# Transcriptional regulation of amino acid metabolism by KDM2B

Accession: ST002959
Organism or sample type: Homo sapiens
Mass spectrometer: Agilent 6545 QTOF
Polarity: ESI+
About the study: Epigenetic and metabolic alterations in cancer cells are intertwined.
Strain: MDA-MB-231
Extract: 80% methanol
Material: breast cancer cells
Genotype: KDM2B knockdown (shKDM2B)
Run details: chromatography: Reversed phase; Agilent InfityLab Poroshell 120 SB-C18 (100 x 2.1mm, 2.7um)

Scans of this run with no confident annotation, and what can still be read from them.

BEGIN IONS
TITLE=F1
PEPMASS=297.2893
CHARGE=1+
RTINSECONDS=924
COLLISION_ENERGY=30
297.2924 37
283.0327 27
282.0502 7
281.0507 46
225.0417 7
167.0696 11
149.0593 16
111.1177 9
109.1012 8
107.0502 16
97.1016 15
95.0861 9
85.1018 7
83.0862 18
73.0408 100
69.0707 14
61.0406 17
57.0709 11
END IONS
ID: Best ion formula, uncertain: C18H37N2O+.
Structure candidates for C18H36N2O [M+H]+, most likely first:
- [(Z)-heptadec-8-enyl]urea, CCCCCCCCC=CCCCCCCCNC(N)=O, p=0.42
- something else, p=0.58
Assigned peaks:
- 297.2924 = C18H37N2O+ (precursor)
- 111.1177 = C8H15+
- 109.1012 = C8H13+
- 107.0502 = C7H7O+
- 97.1016 = C7H13+
- 95.0861 = C7H11+
- 85.1018 = C6H13+
- 83.0862 = C6H11+
- 73.0408 = C2H5N2O+
- 69.0707 = C5H9+
- 57.0709 = C4H9+

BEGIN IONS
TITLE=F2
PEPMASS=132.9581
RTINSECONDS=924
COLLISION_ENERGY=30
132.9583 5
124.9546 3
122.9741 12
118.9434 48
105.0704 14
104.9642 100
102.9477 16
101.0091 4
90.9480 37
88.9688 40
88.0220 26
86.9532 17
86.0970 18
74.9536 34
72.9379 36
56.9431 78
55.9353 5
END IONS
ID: Likely inorganic or metal-containing ion.

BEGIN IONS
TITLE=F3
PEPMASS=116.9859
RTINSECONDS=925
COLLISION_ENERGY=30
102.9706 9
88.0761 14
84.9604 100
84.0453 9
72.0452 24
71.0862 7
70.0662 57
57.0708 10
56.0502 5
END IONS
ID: Precursor loses CH4O to 84.9604. No confident formula. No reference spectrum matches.

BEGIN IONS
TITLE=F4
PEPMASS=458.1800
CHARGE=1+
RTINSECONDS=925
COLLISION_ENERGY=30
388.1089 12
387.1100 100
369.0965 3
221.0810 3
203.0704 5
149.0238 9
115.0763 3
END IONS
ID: Ion C24H28NO8+, likely [M+NH4]+ of C24H24O8; structure open.

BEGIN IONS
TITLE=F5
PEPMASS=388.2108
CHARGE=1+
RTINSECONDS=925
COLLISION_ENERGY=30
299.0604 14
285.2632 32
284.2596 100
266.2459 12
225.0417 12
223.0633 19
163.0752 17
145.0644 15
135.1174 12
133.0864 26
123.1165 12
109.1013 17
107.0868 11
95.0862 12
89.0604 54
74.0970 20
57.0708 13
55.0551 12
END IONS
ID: Best ion formula, uncertain: C22H30NO5+. This spectrum alone may not be enough to confirm it.
Assigned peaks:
- 163.0752 = C10H11O2+
- 145.0644 = C10H9O+
- 135.1174 = C10H15+
- 123.1165 = C9H15+
- 109.1013 = C8H13+
- 107.0868 = C8H11+
- 95.0862 = C7H11+
- 57.0708 = C4H9+
- 55.0551 = C4H7+

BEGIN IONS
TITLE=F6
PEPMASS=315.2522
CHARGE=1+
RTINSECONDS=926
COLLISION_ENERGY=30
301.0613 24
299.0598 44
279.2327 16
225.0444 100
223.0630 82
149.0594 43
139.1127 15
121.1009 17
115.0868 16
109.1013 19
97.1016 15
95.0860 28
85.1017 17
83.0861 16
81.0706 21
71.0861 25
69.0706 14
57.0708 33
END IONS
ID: Precursor loses 2 H2O to 279.2327. By mass alone: 139.1127 C9H15O+, 115.0868 C5H11N2O+, 109.1013 C8H13+, 97.1016 C7H13+, 95.0860 C7H11+, 85.1017 C6H13+, 83.0861 C6H11+, 81.0706 C6H9+, 71.0861 C5H11+, 69.0706 C5H9+. No confident formula. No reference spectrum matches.

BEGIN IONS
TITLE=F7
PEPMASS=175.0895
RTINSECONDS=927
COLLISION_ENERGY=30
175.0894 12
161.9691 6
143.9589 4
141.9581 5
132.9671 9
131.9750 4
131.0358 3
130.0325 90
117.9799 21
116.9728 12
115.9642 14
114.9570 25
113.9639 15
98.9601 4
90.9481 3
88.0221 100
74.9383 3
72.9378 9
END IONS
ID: [M+H]+ of C7H14N2OS; best candidate, uncertain: N,N-dimethylmorpholine-4-carbothioamide, CN(C)C(=S)N1CCOCC1.
Structure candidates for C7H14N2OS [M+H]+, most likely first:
- N,N-dimethylmorpholine-4-carbothioamide, CN(C)C(=S)N1CCOCC1, p=0.54
- something else, p=0.46
Assigned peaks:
- 175.0894 = C7H15N2OS+ (precursor)
- 130.0325 = C5H8NOS+ (C2H7N lost)
- 88.0221 = C3H6NS+ (C4H9NO lost)

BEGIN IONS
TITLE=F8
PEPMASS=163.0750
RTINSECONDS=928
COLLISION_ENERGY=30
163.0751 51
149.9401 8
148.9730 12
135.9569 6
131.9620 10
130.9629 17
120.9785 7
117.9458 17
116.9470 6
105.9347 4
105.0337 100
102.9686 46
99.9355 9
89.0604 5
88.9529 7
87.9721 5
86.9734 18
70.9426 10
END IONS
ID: Ion C10H11O2+, likely [M+H]+ of C10H10O2; structure open.

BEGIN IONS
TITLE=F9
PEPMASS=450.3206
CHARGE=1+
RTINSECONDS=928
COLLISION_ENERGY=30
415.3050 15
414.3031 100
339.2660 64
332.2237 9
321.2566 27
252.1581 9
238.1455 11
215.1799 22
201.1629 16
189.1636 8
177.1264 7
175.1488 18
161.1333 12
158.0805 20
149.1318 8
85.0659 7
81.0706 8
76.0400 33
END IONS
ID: Ion formula C26H44NO5+; adduct and structure open.

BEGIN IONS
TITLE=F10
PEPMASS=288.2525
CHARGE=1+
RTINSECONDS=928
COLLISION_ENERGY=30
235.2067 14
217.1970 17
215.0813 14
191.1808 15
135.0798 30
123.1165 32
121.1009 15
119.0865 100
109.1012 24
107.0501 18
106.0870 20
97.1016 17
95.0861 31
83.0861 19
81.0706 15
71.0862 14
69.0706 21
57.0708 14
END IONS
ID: Ion C16H34NO3+, likely [M+NH4]+ of C16H30O3; structure open.
Assigned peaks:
- 235.2067 = C16H27O+ (2 H2O + NH3 lost)
- 191.1808 = C14H23+ (C2H11NO3 lost)
- 123.1165 = C9H15+
- 121.1009 = C9H13+
- 119.0865 = C9H11+
- 109.1012 = C8H13+
- 107.0501 = C7H7O+
- 97.1016 = C7H13+
- 95.0861 = C7H11+
- 83.0861 = C6H11+
- 81.0706 = C6H9+
- 71.0862 = C5H11+
- 69.0706 = C5H9+
- 57.0708 = C4H9+

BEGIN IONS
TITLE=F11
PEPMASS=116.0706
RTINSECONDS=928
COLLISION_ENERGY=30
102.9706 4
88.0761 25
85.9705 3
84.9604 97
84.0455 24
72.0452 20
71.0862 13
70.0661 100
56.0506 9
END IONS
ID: Ion C5H10NO2+, likely [M+H]+ of C5H9NO2; structure open.
Assigned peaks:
- 88.0761 = C4H10NO+ (CO lost)
- 84.0455 = C4H6NO+ (CH4O lost)
- 72.0452 = C3H6NO+ (C2H4O lost)
- 70.0661 = C4H8N+ (CH2O2 lost)
- 56.0506 = C3H6N+ (C2H4O2 lost)

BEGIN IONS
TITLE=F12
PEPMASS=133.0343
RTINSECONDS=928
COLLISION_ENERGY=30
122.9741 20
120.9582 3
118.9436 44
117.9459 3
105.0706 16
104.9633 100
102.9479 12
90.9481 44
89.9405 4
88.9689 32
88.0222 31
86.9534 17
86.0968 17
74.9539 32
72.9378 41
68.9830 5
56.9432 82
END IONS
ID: Likely inorganic or metal-containing ion.

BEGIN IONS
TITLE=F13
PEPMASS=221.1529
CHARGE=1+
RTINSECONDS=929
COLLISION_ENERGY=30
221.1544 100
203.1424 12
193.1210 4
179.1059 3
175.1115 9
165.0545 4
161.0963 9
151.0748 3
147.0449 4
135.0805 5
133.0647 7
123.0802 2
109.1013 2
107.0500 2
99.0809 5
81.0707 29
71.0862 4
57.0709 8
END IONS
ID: Likely 1-(4-ethoxyphenyl)-4-methylpentan-1-one, CCOc1ccc(C(=O)CCC(C)C)cc1 (C14H20O2, [M+H]+). Class: Organooxygen compounds.
Structure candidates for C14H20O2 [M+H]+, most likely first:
- 1-(4-ethoxyphenyl)-4-methylpentan-1-one, CCOc1ccc(C(=O)CCC(C)C)cc1, p=0.71
- something else, p=0.29
Assigned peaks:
- 221.1544 = C14H21O2+ (precursor)
- 175.1115 = C12H15O+ (C2H6O lost)
- 161.0963 = C11H13O+ (C3H8O lost)
- 135.0805 = C9H11O+ (C5H10O lost)
- 133.0647 = C9H9O+ (C5H12O lost)
- 123.0802 = C8H11O+ (C6H10O lost)
- 109.1013 = C8H13+
- 107.0500 = C7H7O+
- 99.0809 = C6H11O+
- 81.0707 = C6H9+
- 71.0862 = C5H11+
- 57.0709 = C4H9+

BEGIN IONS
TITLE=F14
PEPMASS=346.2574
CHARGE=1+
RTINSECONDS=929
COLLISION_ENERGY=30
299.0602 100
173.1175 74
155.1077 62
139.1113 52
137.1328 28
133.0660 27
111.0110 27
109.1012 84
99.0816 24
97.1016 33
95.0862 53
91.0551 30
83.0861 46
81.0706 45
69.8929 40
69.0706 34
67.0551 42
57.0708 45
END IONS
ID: Best ion formula, uncertain: C18H36NO5+. This scan alone may not settle the call.
Assigned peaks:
- 173.1175 = C9H17O3+
- 155.1077 = C9H15O2+
- 139.1113 = C9H15O+
- 137.1328 = C10H17+
- 133.0660 = C9H9O+
- 109.1012 = C8H13+
- 99.0816 = C6H11O+
- 97.1016 = C7H13+
- 95.0862 = C7H11+
- 91.0551 = C7H7+
- 83.0861 = C6H11+
- 81.0706 = C6H9+
- 69.0706 = C5H9+
- 67.0551 = C5H7+
- 57.0708 = C4H9+

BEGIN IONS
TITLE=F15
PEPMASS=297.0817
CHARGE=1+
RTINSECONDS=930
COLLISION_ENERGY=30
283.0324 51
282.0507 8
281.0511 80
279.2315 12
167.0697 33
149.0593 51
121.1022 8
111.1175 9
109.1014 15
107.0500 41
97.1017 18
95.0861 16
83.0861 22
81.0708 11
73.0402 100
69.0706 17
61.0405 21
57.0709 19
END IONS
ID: By mass alone: 111.1175 C8H15+, 95.0861 C7H11+, 83.0861 C6H11+, 73.0402 C2H5N2O+, 69.0706 C5H9+. No confident formula. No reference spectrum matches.

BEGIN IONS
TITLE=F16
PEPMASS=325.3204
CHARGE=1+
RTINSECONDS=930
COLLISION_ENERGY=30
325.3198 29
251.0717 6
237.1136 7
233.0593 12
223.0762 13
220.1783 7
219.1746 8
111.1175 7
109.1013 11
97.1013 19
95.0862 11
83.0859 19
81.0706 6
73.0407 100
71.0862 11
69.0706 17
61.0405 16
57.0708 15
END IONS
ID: Best ion formula, uncertain: C20H41N2O+. Another ion of the same compound would help confirm this.
Assigned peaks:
- 325.3198 = C20H41N2O+ (precursor)
- 111.1175 = C8H15+
- 109.1013 = C8H13+
- 97.1013 = C7H13+
- 95.0862 = C7H11+
- 83.0859 = C6H11+
- 81.0706 = C6H9+
- 73.0407 = C2H5N2O+
- 71.0862 = C5H11+
- 69.0706 = C5H9+
- 57.0708 = C4H9+

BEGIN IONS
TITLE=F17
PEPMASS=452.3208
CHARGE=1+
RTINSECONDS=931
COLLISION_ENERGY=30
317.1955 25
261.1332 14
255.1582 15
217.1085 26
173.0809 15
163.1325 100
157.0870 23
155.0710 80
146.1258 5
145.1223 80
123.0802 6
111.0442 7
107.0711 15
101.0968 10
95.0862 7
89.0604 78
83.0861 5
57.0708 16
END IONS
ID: Likely Bis[2-(2-butoxyethoxy)ethyl] hexandioate, CCCCOCCOCCOC(=O)CCCCC(=O)OCCOCCOCCCC (C22H42O8, [M+NH4]+).
Structure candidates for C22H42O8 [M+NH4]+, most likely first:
- Bis[2-(2-butoxyethoxy)ethyl] hexandioate, CCCCOCCOCCOC(=O)CCCCC(=O)OCCOCCOCCCC, p=0.70
- bis[2-(2-butoxyethoxy)ethyl] 2-propylpropanedioate, CCCCOCCOCCOC(=O)C(CCC)C(=O)OCCOCCOCCCC, p=0.03
- something else, p=0.27
Assigned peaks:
- 217.1085 = C10H17O5+
- 173.0809 = C8H13O4+
- 163.1325 = C8H19O3+
- 157.0870 = C8H13O3+
- 155.0710 = C8H11O3+
- 145.1223 = C8H17O2+
- 123.0802 = C8H11O+
- 111.0442 = C6H7O2+
- 107.0711 = C4H11O3+
- 101.0968 = C6H13O+
- 95.0862 = C7H11+
- 89.0604 = C4H9O2+
- 83.0861 = C6H11+
- 57.0708 = C4H9+

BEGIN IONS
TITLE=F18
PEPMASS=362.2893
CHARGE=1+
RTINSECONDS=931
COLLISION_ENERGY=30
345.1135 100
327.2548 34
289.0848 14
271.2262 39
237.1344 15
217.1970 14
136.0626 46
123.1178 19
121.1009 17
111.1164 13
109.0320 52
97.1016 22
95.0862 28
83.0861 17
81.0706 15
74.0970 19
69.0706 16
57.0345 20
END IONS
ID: Best ion formula, uncertain: C19H40NO5+.

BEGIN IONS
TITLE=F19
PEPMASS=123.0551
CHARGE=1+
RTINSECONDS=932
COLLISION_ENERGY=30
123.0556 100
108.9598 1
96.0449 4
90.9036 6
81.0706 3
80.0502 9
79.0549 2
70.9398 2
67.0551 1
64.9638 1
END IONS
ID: Ion formula C6H7N2O+; adduct and structure open. This scan alone may not settle the call.

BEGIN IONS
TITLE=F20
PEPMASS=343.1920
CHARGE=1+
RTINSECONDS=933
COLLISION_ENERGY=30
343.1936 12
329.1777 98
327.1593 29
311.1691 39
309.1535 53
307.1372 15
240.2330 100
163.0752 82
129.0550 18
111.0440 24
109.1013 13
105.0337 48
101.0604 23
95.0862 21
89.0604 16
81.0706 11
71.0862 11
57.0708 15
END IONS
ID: By mass alone: 129.0550 C6H9O3+, 111.0440 C6H7O2+, 109.1013 C8H13+, 101.0604 C5H9O2+, 95.0862 C7H11+, 89.0604 C4H9O2+, 81.0706 C6H9+, 71.0862 C5H11+. Often a marker: 89.0604 (polyethylene glycol unit); isomers are possible. No confident formula. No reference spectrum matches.

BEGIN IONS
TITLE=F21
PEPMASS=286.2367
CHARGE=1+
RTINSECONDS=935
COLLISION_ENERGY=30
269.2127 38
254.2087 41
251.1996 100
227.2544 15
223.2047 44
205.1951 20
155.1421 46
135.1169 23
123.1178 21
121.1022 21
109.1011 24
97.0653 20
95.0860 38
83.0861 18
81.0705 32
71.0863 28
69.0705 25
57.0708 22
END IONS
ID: Ion C16H32NO3+, likely [M+NH4]+ of C16H28O3; structure open.
Assigned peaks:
- 269.2127 = C16H29O3+ (NH3 lost)
- 205.1951 = C15H25+ (CH7NO3 lost)
- 135.1169 = C10H15+
- 123.1178 = C9H15+
- 121.1022 = C9H13+
- 109.1011 = C8H13+
- 97.0653 = C6H9O+
- 95.0860 = C7H11+
- 83.0861 = C6H11+
- 81.0705 = C6H9+
- 71.0863 = C5H11+
- 69.0705 = C5H9+
- 57.0708 = C4H9+

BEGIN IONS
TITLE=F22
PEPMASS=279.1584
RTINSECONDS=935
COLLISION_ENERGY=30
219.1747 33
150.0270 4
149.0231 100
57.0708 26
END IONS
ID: Tentatively Dibutyl phthalate, CCCCOC(=O)c1ccccc1C(=O)OCCCC or a related isomer (C16H22O4, [M+H]+). Class: Benzene and substituted derivatives.
Structure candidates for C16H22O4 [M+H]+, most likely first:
- Dibutyl phthalate, CCCCOC(=O)c1ccccc1C(=O)OCCCC, p=0.54
- Diisobutyl phthalate, CC(C)COC(=O)c1ccccc1C(=O)OCC(C)C, p=0.11
- something else, p=0.35
Assigned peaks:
- 149.0231 = C8H5O3+
- 57.0708 = C4H9+

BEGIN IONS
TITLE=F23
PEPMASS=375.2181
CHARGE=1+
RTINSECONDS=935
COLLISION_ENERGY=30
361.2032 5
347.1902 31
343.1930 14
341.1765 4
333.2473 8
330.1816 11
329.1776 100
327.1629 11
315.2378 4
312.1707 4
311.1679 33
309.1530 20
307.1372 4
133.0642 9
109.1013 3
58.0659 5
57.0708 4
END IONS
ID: Precursor loses CH4O to 343.1930, C2H6O to 329.1776. No confident formula. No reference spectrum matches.

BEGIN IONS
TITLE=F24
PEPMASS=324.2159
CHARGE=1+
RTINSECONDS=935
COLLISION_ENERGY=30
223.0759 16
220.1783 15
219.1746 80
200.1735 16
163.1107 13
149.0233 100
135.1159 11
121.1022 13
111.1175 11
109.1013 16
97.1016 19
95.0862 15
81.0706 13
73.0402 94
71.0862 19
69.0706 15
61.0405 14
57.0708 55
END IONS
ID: Best ion formula, uncertain: C18H30NO4+.
Assigned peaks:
- 219.1746 = C15H23O+
- 149.0233 = C8H5O3+
- 121.1022 = C9H13+
- 111.1175 = C8H15+
- 109.1013 = C8H13+
- 97.1016 = C7H13+
- 95.0862 = C7H11+
- 81.0706 = C6H9+
- 71.0862 = C5H11+
- 69.0706 = C5H9+
- 57.0708 = C4H9+

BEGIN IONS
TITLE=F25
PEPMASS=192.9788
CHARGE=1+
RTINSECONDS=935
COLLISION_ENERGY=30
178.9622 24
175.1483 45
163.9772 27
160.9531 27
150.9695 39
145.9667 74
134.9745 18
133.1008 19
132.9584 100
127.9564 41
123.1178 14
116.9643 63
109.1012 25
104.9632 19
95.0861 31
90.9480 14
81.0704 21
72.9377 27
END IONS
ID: Likely inorganic or metal-containing ion.
